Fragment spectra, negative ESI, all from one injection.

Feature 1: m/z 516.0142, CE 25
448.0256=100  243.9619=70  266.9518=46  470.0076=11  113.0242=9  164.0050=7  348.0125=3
Neutral losses: CH2O2 to 470.0076. Small ions: 113.0242 C5H5O3-.

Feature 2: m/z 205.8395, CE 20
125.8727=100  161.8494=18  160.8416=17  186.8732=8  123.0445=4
Likely inorganic or metal-containing ion.

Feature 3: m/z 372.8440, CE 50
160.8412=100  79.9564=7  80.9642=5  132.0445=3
Likely inorganic or metal-containing ion.

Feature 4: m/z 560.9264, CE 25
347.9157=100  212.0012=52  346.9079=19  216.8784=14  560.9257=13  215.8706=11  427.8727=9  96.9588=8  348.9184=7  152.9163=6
Likely inorganic or metal-containing ion.

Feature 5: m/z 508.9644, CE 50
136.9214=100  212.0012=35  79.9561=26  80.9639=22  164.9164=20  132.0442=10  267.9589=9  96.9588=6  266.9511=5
Likely inorganic or metal-containing ion.

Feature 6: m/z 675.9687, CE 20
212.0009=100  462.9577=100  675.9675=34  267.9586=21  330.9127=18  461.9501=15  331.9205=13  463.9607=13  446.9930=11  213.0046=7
Likely inorganic or metal-containing ion.

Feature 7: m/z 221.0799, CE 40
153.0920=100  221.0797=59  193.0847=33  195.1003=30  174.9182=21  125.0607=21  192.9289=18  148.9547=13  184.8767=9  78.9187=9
Neutral losses: CO to 193.0847.

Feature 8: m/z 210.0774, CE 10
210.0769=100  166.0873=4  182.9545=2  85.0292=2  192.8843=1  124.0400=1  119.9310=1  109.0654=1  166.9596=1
Ion C10H12NO4-, likely [M-H]- of C10H13NO4; structure open.
Fragment ions: 85.0292 = C4H5O2- (C6H7NO2 lost) | 109.0654 = C7H9O- (C3H3NO3 lost) | 124.0400 = C6H6NO2- (C4H6O2 lost) | 166.0873 = C9H12NO2- (CO2 lost) | 210.0769 = C10H12NO4- (precursor)

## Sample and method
Study organism: Homo sapiens
Dataset: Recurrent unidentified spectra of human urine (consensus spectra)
